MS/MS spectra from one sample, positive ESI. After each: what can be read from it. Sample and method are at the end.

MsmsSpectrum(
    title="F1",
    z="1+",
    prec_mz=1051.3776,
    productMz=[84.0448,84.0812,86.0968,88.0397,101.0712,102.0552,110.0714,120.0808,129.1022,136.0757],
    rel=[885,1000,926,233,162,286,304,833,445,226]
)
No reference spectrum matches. Formula: undetermined. Fragments with one fitting formula: 136.0757 C8H10NO+, 129.1022 C6H13N2O+, 120.0808 C8H10N+, 110.0714 C5H8N3+, 102.0552 C4H8NO2+, 101.0712 C4H9N2O+, 88.0397 C3H6NO2+, 86.0968 C5H12N+, 84.0812 C5H10N+, 84.0448 C4H6NO+. RT = 365 s

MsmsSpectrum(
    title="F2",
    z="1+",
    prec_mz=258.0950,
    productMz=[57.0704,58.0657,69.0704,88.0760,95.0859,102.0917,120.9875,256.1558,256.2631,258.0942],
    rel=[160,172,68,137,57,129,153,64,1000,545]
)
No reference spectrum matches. Formula: undetermined. Fragments with one fitting formula: 102.0917 C5H12NO+, 88.0760 C4H10NO+, 69.0704 C5H9+, 58.0657 C3H8N+, 57.0704 C4H9+. RT = 336 s

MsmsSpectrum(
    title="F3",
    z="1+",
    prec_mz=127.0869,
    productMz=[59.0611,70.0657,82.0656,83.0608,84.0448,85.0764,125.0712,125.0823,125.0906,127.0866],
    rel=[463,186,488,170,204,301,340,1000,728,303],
    label=["C2H7N2+ (C4H4O lost)","C4H8N+ (C2H3NO lost)","C5H8N+ (CH3NO lost)","C4H7N2+ (C2H4O lost)","C4H6NO+ (C2H5N lost)","C4H9N2+ (C2H2O lost)","","","","C6H11N2O+ precursor"]
)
Composition C6H11N2O+; not identified further. (p = 0.96). RT = 332 s

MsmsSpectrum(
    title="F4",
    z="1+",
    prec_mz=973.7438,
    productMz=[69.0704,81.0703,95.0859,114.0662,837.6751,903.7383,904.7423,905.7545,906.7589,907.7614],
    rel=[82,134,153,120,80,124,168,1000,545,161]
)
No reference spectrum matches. Formula: undetermined. Fragments with one fitting formula: 114.0662 C4H8N3O+, 95.0859 C7H11+, 81.0703 C6H9+, 69.0704 C5H9+. RT = 322 s

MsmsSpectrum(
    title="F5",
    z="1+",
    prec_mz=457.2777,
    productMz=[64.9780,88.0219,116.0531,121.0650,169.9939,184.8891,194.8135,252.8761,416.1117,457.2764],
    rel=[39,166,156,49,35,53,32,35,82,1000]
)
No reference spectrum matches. Formula: undetermined. Fragments with one fitting formula: 121.0650 C8H9O+. RT = 314 s

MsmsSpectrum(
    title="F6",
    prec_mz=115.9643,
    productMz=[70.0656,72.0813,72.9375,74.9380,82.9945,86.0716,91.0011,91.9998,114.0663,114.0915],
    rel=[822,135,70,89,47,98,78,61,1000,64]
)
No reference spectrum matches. Formula: undetermined. RT = 351 s

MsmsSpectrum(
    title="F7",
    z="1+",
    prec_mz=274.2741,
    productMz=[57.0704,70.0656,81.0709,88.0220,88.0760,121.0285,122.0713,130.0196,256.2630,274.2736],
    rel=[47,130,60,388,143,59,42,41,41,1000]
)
Composition C16H36NO2+; not identified further. RT = 313 s

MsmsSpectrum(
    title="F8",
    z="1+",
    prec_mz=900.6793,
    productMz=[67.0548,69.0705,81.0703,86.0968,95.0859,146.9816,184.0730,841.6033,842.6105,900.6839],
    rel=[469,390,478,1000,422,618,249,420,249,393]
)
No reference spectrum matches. Formula: undetermined. Fragments with one fitting formula: 95.0859 C7H11+, 86.0968 C5H12N+, 81.0703 C6H9+, 69.0705 C5H9+, 67.0548 C5H7+. RT = 334 s

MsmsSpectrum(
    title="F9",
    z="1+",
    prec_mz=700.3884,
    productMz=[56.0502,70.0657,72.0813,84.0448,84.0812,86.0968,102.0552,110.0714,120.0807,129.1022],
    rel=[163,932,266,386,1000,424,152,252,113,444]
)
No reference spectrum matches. Formula candidates: C40H51FN5O5+, score 0.26. Fragments with one fitting formula: 129.1022 C6H13N2O+, 120.0807 C8H10N+, 110.0714 C5H8N3+, 102.0552 C4H8NO2+, 86.0968 C5H12N+, 84.0812 C5H10N+, 84.0448 C4H6NO+, 72.0813 C4H10N+, 70.0657 C4H8N+, 56.0502 C3H6N+. RT = 372 s

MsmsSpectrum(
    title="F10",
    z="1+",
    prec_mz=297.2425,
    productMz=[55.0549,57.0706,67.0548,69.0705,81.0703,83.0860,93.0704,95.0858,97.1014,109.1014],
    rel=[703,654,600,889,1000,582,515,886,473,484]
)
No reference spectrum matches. Formula: undetermined. Fragments with one fitting formula: 109.1014 C8H13+, 97.1014 C7H13+, 95.0858 C7H11+, 93.0704 C7H9+, 83.0860 C6H11+, 81.0703 C6H9+, 69.0705 C5H9+, 67.0548 C5H7+, 57.0706 C4H9+, 55.0549 C4H7+. RT = 384 s

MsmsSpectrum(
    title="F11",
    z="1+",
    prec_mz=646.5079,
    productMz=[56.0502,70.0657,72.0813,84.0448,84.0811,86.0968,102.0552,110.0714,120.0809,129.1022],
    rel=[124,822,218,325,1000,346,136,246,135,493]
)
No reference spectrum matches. Formula: undetermined. Fragments with one fitting formula: 129.1022 C6H13N2O+, 120.0809 C8H10N+, 110.0714 C5H8N3+, 102.0552 C4H8NO2+, 86.0968 C5H12N+, 84.0811 C5H10N+, 84.0448 C4H6NO+, 72.0813 C4H10N+, 70.0657 C4H8N+, 56.0502 C3H6N+. RT = 376 s

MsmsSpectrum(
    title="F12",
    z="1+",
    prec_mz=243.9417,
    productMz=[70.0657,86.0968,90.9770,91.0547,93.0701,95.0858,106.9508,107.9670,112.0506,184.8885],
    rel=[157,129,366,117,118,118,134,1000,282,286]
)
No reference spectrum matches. Formula: undetermined. RT = 340 s

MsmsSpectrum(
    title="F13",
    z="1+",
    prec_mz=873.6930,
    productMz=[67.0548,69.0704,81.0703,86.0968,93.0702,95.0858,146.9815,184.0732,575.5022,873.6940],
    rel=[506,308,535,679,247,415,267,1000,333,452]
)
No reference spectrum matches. Formula: undetermined. Fragments with one fitting formula: 95.0858 C7H11+, 93.0702 C7H9+, 86.0968 C5H12N+, 81.0703 C6H9+, 69.0704 C5H9+, 67.0548 C5H7+. RT = 332 s

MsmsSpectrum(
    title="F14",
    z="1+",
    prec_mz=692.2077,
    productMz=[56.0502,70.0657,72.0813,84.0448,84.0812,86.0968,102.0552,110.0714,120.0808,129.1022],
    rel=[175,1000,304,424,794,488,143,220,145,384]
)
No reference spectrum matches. Formula: undetermined. Fragments with one fitting formula: 129.1022 C6H13N2O+, 120.0808 C8H10N+, 110.0714 C5H8N3+, 102.0552 C4H8NO2+, 86.0968 C5H12N+, 84.0812 C5H10N+, 84.0448 C4H6NO+, 72.0813 C4H10N+, 70.0657 C4H8N+, 56.0502 C3H6N+. RT = 369 s

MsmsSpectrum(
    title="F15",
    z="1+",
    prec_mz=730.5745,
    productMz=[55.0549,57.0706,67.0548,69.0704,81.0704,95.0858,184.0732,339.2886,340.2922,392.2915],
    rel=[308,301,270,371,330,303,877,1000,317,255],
    label=["C4H7+","C4H9+","C5H7+","C5H9+","C6H9+","C7H11+","C5H15NO4P+","","",""]
)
Composition C41H81NO7P+; not identified further. Likely class: Glycerophospholipids. (p = 0.99). RT = 307 s

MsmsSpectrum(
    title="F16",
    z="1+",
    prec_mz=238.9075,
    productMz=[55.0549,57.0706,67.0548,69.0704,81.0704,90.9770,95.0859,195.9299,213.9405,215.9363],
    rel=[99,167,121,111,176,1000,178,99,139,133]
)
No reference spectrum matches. Formula: undetermined. RT = 349 s

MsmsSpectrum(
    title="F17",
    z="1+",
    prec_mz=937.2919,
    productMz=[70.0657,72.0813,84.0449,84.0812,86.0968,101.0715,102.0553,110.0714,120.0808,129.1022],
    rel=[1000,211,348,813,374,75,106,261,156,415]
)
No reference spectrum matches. Formula: undetermined. Fragments with one fitting formula: 129.1022 C6H13N2O+, 120.0808 C8H10N+, 110.0714 C5H8N3+, 102.0553 C4H8NO2+, 101.0715 C4H9N2O+, 86.0968 C5H12N+, 84.0812 C5H10N+, 84.0449 C4H6NO+, 72.0813 C4H10N+, 70.0657 C4H8N+. RT = 375 s

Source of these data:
Mass spectrometer: Q Exactive Plus
Study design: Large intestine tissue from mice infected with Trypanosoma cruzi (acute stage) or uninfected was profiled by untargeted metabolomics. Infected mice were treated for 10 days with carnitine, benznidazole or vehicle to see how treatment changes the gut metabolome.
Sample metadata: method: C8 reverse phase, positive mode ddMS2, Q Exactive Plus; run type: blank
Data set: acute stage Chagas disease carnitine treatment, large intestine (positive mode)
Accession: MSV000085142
